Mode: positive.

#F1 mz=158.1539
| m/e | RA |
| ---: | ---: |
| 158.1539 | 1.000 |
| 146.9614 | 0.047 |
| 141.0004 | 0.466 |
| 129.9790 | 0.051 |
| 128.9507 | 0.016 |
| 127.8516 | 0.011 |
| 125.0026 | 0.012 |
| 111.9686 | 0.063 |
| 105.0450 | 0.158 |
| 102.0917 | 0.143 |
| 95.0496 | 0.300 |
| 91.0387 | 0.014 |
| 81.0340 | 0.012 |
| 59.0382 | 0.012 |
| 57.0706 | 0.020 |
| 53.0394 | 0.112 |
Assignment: Ion C9H20NO+, likely [M+H]+ of C9H19NO; structure open. Elutes at 0.3 min.

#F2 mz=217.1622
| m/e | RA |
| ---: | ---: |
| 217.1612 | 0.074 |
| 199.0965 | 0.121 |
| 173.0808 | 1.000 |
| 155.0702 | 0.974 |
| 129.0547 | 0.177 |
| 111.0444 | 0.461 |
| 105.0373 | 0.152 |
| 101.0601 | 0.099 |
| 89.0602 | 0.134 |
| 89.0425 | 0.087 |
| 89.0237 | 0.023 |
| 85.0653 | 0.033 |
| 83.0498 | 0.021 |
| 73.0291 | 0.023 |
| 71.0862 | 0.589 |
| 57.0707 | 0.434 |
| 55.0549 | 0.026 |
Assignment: By mass alone: 71.0862 C5H11+. Elutes at 0.2 min.

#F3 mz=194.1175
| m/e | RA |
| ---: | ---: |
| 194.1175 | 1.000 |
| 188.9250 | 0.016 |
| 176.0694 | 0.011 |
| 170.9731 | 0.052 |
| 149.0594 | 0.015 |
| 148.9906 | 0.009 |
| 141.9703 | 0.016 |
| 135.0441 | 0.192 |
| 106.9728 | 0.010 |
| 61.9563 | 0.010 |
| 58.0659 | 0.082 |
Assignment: Best ion formula, uncertain: C11H16NO2+. This spectrum alone may not be enough to confirm it. Elutes at 0.1 min.
Candidates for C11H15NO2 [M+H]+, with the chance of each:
- Butyl 4-aminobenzoate, CCCCOC(=O)c1ccc(N)cc1 (0.19)
- other (0.81)
Peak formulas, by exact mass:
- 58.0659: C3H8N+
- 135.0441: C8H7O2+
- 149.0594: C9H9O2+
- 194.1175: precursor

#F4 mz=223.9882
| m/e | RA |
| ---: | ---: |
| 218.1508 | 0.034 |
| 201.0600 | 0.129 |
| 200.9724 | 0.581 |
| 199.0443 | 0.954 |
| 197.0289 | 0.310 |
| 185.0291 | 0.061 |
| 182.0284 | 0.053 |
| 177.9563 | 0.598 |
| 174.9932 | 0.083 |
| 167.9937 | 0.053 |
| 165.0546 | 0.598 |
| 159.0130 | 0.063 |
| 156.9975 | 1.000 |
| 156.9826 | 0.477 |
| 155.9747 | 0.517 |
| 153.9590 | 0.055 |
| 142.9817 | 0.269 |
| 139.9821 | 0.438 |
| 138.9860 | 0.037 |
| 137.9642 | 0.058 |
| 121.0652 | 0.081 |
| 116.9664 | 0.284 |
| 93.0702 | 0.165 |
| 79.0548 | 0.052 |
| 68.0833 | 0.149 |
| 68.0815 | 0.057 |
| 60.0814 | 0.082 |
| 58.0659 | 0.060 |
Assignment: Unassigned. Elutes at 0.3 min.

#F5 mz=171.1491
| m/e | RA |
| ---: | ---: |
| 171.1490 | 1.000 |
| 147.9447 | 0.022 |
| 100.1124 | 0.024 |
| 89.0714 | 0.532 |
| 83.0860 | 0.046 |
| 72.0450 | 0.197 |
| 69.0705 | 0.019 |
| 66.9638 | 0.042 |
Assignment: Ion C9H19N2O+, likely [M+H]+ of C9H18N2O; structure open. Elutes at 0.0 min.
Candidates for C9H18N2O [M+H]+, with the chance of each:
- 3-Cyclohexyl-1,1-dimethylurea, CN(C)C(=O)NC1CCCCC1 (0.14)
- other (0.86)
Peak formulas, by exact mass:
- 72.0450: C3H6NO+
- 83.0860: C6H11+
- 89.0714: C3H9N2O+
- 100.1124: C6H14N+
- 171.1490: precursor

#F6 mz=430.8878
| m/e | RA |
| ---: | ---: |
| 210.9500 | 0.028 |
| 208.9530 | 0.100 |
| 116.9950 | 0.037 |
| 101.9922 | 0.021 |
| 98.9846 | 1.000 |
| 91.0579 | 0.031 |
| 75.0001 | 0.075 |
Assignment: Reads as inorganic or metal-containing ion. Elutes at 0.7 min.

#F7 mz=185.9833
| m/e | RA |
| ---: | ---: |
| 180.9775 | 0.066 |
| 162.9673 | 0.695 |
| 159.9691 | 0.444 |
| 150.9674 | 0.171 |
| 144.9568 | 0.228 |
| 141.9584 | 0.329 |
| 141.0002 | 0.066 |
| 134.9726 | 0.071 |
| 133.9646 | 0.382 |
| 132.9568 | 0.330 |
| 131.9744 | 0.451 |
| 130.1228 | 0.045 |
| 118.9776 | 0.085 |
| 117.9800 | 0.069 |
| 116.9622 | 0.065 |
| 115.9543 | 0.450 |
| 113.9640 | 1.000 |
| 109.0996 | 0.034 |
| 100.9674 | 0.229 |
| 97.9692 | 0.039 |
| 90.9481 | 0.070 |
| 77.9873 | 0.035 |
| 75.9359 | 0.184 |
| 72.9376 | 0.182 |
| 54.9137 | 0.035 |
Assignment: Reads as inorganic or metal-containing ion. Elutes at 0.1 min.

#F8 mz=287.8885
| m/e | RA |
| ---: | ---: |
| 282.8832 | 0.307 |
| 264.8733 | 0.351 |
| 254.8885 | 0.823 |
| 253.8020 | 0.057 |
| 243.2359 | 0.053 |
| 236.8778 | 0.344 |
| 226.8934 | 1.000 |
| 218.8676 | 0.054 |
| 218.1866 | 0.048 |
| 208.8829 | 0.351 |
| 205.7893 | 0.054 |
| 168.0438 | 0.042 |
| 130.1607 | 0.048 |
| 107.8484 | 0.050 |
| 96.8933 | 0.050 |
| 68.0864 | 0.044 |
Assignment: Reads as inorganic or metal-containing ion. Elutes at 0.3 min.

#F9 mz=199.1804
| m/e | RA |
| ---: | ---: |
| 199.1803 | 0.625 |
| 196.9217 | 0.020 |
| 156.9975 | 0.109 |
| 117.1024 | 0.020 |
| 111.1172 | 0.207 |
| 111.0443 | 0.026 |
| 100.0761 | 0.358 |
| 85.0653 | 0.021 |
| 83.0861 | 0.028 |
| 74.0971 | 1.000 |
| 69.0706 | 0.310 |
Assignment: Ion C11H23N2O+, likely [M+H]+ of C11H22N2O; structure open. Elutes at 0.3 min.
Candidates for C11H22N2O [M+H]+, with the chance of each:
- 3-cyclohexyl-1,1-diethylurea, CCN(CC)C(=O)NC1CCCCC1 (0.11)
- other (0.89)
Peak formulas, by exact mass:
- 69.0706: C5H9+
- 74.0971: C4H12N+
- 100.0761: C5H10NO+
- 111.1172: C8H15+
- 199.1803: precursor

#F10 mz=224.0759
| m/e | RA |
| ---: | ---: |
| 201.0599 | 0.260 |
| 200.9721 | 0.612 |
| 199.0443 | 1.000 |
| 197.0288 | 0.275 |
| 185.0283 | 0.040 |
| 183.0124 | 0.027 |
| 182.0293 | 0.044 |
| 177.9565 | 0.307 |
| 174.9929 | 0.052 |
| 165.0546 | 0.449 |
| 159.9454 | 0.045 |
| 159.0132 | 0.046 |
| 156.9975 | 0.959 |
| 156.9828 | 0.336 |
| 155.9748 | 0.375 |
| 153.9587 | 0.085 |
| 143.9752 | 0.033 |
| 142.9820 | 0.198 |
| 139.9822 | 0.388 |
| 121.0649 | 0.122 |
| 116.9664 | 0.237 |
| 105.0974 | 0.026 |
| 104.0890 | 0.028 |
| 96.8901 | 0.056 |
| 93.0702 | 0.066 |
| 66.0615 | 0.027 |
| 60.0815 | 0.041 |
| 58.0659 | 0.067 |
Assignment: By mass alone: 121.0649 C8H9O+, 93.0702 C7H9+. Elutes at 0.2 min.

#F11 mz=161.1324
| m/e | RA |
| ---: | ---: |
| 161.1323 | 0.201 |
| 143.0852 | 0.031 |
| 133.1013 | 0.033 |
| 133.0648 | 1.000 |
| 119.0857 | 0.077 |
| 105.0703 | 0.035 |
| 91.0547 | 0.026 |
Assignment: The ion is C12H17+. Elutes at 0.3 min.

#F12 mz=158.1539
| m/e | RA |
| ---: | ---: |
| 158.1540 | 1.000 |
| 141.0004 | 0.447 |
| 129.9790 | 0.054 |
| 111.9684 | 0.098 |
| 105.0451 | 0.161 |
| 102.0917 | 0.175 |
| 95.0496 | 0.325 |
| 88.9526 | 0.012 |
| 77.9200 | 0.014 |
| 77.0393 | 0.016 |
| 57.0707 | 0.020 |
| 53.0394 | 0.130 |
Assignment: Ion C9H20NO+, likely [M+H]+ of C9H19NO; structure open. Elutes at 0.8 min.

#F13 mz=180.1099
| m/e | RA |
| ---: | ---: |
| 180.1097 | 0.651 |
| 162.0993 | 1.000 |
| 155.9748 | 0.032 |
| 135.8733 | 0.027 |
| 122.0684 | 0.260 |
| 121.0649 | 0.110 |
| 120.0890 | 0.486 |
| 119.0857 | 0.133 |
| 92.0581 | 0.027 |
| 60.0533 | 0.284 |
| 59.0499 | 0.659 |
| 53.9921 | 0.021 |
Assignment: The ion is C11H15O2+. What was isolated is the M+1 isotope of that ion. Elutes at 0.2 min.

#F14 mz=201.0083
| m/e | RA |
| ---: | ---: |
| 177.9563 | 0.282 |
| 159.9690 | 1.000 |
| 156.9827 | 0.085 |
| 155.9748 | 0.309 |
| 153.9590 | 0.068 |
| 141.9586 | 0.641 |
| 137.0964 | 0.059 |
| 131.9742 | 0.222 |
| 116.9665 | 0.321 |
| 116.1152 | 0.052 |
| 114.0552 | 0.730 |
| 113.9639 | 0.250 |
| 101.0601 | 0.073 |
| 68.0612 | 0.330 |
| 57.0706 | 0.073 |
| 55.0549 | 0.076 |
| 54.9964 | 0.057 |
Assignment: Reads as inorganic or metal-containing ion. Elutes at 0.2 min.

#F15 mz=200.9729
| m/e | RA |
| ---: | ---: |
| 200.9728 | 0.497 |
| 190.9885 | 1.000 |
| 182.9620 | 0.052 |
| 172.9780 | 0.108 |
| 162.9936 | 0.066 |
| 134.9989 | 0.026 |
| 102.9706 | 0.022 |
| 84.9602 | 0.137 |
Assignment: Reads as calcium adduct ion (CaC8H3NO3+). Elutes at 0.8 min.

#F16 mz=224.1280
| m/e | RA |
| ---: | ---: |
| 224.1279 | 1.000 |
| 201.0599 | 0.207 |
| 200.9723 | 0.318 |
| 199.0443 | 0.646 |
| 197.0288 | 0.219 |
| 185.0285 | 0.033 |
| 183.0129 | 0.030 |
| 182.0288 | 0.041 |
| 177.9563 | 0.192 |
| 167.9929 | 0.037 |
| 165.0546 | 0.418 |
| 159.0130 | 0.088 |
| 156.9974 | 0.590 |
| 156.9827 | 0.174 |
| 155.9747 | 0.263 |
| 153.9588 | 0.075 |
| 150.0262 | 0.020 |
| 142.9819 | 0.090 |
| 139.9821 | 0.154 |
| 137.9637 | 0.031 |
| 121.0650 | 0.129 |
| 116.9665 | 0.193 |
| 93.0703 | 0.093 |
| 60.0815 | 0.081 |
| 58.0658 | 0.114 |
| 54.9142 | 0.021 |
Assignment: Best ion formula, uncertain: C12H18NO3+. This spectrum alone may not be enough to confirm it. Much of the strong signal is not assigned to this ion. Elutes at 0.2 min.

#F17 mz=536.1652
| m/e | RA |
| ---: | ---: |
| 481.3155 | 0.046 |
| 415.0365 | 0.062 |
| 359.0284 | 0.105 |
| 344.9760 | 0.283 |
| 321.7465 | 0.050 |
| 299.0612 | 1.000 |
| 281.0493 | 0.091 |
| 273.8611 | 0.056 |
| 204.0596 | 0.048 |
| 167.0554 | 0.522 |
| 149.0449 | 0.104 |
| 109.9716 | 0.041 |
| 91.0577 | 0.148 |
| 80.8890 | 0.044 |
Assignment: Reads as siloxane background ion. Elutes at 0.1 min.

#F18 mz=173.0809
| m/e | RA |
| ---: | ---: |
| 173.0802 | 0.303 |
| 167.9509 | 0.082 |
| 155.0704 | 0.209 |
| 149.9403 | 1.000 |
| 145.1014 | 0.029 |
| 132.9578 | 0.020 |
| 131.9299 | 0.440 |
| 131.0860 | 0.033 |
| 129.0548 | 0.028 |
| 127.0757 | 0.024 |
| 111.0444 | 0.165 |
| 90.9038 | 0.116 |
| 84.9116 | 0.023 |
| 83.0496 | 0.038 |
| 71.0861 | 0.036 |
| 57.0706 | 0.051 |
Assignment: Neutral losses: H2O to 155.0704. By mass alone: 155.0704 C8H11O3+, 111.0444 C6H7O2+. Elutes at 0.8 min.

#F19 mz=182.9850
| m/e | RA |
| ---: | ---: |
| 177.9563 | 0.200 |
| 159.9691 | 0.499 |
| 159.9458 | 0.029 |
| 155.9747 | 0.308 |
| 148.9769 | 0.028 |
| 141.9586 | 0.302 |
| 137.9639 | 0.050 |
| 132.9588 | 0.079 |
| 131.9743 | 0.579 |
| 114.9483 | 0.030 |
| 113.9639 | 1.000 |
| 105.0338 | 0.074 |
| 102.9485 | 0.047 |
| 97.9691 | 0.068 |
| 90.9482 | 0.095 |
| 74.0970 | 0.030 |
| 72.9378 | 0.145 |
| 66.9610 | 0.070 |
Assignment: Reads as inorganic or metal-containing ion. Elutes at 0.1 min.

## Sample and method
Organism listed for the study: Bathymodiolus antarcticus|1684310
MS platform: Q Exactive
Study design: Spatial metabolomics of deep-sea mussel gill tissue hosting intracellular symbiotic bacteria. The UPLC-MS/MS assay profiles gill filament extracts from several Bathymodiolus and related mussel species, alongside blanks.
Preparation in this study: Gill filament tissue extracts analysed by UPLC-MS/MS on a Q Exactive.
Material: gill filament
Project: MetaboLights MTBLS746 - GNPS Spatial metabolomics of in situ, host-microbe interactions (UPLC-MS/MS assay)
